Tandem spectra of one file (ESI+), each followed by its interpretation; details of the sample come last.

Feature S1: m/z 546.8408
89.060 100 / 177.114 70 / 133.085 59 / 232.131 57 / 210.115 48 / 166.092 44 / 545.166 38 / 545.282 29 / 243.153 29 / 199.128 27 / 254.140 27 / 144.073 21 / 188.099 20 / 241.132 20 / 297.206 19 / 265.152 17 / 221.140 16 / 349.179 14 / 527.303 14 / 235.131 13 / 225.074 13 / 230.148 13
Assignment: By mass alone: 89.060 C4H9O2+. Often a marker: 89.060 (polyethylene glycol unit); isomers are possible. No formula scored well. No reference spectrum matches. tR 3.4 min.

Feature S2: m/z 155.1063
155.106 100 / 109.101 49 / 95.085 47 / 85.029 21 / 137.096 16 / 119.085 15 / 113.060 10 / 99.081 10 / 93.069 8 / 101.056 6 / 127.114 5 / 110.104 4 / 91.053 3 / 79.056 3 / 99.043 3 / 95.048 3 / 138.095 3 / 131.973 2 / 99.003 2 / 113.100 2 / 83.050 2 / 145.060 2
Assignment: Losses from the precursor: H2O to 137.096, 2 H2O to 119.085, CH2O2 to 109.101, C2H4O2 to 95.085. Likely formula C9H14O2 ([M+H]+, ion C9H15O2+). Likely class: Lactones. A better scan would help confirm this. Confidence 0.92. tR 3.4 min.
Candidates for C9H14O2 [M+H]+, with the chance of each: Octahydrocoumarin, trans-(-)-, O=C1CCC2CCCCC2O1, p=0.30; 5-pent-1-enyloxolan-2-one, CCCC=CC1CCC(=O)O1, p=0.16; 5-(3-methylbut-1-enyl)oxolan-2-one, CC(C)C=CC1CCC(=O)O1, p=0.04; 5-(2,2-dimethylcyclopropyl)oxolan-2-one, CC1(C)CC1C1CCC(=O)O1, p=0.03; none of these, p=0.47

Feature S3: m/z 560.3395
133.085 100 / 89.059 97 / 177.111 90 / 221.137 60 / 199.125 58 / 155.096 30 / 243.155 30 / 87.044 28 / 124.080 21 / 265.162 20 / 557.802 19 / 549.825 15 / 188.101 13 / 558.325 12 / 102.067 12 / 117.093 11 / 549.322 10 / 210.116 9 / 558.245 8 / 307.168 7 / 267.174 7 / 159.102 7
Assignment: By mass alone: 159.102 C8H15O3+, 89.059 C4H9O2+, 87.044 C4H7O2+. Often a marker: 89.059 (polyethylene glycol unit); isomers are possible. No formula scored well. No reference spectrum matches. tR 3.4 min.

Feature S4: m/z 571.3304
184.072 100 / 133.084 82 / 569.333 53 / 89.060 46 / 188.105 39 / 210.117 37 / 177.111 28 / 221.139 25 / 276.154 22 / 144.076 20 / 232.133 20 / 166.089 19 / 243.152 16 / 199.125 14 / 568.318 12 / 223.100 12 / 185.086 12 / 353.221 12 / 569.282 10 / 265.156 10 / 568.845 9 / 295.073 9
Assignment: By mass alone: 144.076 C5H10N3O2+, 89.060 C4H9O2+. Often a marker: 89.060 (polyethylene glycol unit); isomers are possible. No formula scored well. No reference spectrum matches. tR 3.4 min.

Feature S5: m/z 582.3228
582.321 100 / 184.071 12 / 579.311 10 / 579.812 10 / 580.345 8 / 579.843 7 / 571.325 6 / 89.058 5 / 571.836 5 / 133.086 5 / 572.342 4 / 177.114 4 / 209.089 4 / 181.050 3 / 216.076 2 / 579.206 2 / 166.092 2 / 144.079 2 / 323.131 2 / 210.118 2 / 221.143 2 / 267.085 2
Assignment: By mass alone: 133.086 C6H13O3+. Often a marker: 133.086 (polyethylene glycol unit); isomers are possible. No formula scored well. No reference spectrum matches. tR 3.4 min.

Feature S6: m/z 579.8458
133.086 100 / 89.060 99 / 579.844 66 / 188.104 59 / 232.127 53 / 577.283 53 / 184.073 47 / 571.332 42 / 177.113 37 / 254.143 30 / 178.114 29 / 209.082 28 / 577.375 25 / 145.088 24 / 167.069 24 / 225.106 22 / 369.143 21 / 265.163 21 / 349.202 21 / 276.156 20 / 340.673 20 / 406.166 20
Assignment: By mass alone: 133.086 C6H13O3+, 89.060 C4H9O2+. Often a marker: 133.086 (polyethylene glycol unit), 89.060 (polyethylene glycol unit); isomers are possible. No formula scored well. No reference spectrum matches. tR 3.4 min.

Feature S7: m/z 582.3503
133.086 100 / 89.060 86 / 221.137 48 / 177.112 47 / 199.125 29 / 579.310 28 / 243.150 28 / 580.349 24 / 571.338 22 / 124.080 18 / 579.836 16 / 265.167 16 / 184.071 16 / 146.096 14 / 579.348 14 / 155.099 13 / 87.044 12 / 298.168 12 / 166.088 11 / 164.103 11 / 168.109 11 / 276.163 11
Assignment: Tentative composition C27H52NO12+. A better scan would help confirm this. tR 3.4 min.

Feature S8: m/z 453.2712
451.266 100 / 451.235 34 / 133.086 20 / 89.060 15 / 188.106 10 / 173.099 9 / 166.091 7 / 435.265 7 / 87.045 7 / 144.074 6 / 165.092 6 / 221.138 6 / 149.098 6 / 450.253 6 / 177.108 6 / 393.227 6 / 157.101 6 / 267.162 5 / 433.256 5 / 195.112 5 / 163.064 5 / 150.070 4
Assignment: By mass alone: 157.101 C12H13+, 133.086 C6H13O3+, 89.060 C4H9O2+. Often a marker: 133.086 (polyethylene glycol unit), 89.060 (polyethylene glycol unit); isomers are possible. No formula scored well. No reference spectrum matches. tR 3.4 min.

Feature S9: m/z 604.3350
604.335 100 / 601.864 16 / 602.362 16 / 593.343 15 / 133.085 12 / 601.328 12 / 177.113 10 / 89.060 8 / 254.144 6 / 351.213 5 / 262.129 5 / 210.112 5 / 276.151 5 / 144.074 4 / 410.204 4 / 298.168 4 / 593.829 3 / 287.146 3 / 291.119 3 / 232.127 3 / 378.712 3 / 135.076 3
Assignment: By mass alone: 89.060 C4H9O2+. Often a marker: 89.060 (polyethylene glycol unit); isomers are possible. No formula scored well. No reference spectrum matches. tR 3.4 min.

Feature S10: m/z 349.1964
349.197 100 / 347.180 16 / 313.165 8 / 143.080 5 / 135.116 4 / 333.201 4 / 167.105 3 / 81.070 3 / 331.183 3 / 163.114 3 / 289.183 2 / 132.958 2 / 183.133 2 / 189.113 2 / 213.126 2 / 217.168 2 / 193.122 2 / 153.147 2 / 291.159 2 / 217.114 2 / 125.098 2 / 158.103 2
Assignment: By mass alone: 135.116 C10H15+, 81.070 C6H9+. No formula scored well. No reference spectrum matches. tR 3.4 min.

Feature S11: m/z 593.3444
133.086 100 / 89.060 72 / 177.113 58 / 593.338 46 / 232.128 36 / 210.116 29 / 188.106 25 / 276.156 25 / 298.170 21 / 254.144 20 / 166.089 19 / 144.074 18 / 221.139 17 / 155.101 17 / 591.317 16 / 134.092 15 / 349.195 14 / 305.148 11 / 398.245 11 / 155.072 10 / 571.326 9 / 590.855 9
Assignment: By mass alone: 133.086 C6H13O3+, 89.060 C4H9O2+. Often a marker: 133.086 (polyethylene glycol unit), 89.060 (polyethylene glycol unit); isomers are possible. No formula scored well. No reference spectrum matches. tR 3.4 min.

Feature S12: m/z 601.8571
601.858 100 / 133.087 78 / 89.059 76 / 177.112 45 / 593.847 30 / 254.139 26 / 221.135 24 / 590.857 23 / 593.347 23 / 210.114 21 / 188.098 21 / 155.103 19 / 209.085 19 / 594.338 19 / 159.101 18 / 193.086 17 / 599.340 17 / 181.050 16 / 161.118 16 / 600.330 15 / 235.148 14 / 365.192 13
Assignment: By mass alone: 161.118 C8H17O3+, 159.101 C8H15O3+. No formula scored well. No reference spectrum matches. tR 3.4 min.

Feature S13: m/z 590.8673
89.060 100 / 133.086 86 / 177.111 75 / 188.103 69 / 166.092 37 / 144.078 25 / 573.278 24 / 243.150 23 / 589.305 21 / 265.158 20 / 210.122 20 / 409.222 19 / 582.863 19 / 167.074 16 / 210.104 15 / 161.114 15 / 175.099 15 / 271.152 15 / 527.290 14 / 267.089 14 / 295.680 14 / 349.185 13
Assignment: By mass alone: 133.086 C6H13O3+, 89.060 C4H9O2+. Often a marker: 133.086 (polyethylene glycol unit), 89.060 (polyethylene glycol unit); isomers are possible. No formula scored well. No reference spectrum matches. tR 3.4 min.

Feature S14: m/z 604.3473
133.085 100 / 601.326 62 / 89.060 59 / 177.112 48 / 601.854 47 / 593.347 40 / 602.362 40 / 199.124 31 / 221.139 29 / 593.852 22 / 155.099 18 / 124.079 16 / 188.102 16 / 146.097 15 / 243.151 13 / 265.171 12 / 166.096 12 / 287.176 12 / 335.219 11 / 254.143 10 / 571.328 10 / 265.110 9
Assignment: Tentative composition C33H50NO9+. tR 3.4 min.

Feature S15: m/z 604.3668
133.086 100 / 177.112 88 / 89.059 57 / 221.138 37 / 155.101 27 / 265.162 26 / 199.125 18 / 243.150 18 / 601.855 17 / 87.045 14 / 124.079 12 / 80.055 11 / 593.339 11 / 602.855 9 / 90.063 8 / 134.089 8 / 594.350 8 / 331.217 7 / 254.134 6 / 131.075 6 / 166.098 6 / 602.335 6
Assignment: Tentative composition C30H54NO11+. A better scan would help confirm this. Confidence 0.88. tR 3.5 min.

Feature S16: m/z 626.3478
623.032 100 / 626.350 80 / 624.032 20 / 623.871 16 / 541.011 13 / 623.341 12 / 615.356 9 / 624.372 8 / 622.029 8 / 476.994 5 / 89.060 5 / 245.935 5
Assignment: Tentative composition C30H53NNaO11+. This ion alone may not settle the call. Much of the strong signal is not assigned to this ion. tR 3.5 min.

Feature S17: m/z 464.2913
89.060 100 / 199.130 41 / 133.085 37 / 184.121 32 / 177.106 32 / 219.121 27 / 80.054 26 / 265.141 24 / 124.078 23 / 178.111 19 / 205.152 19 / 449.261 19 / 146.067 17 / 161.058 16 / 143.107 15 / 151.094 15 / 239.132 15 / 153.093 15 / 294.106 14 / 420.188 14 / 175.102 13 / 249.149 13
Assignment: By mass alone: 143.107 C8H15O2+, 89.060 C4H9O2+. Often a marker: 89.060 (polyethylene glycol unit); isomers are possible. No formula scored well. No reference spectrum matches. tR 3.5 min.

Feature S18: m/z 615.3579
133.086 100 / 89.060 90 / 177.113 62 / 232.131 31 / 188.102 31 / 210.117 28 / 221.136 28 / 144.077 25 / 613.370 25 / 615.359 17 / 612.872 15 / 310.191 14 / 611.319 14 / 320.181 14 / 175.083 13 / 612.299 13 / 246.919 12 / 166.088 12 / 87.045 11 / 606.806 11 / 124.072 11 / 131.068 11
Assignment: By mass alone: 133.086 C6H13O3+, 89.060 C4H9O2+. Often a marker: 133.086 (polyethylene glycol unit), 89.060 (polyethylene glycol unit); isomers are possible. No formula scored well. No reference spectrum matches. tR 3.5 min.

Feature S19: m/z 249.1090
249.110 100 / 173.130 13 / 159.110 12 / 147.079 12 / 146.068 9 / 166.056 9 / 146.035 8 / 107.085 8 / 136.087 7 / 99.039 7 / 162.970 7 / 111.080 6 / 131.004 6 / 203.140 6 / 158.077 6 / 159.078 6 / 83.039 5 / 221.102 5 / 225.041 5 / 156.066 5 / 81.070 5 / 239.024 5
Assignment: Tentative composition C12H18NaO4+. A better scan would help confirm this. tR 3.5 min.

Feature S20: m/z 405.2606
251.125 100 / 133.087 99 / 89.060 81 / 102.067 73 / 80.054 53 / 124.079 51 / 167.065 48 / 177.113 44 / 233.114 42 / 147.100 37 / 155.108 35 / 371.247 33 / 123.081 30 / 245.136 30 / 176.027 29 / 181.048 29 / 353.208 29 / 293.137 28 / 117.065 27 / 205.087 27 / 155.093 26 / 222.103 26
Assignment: Tentative composition C22H38NaO5+. A better scan would help confirm this. tR 3.5 min.

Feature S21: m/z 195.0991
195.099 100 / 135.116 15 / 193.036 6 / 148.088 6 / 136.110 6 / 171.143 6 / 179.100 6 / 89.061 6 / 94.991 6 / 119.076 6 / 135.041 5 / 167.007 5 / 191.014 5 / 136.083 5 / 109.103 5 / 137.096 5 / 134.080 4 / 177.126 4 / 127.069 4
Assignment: Tentative composition C9H16NaO3+. A better scan would help confirm this. tR 3.5 min.

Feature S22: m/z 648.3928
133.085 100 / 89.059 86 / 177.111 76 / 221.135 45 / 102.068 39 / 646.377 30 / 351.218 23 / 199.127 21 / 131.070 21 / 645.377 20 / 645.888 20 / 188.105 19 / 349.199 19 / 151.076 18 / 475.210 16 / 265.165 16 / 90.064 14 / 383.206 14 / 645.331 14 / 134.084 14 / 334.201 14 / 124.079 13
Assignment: Tentative composition C32H58NO12+. A better scan would help confirm this. Confidence 0.74. tR 3.5 min.
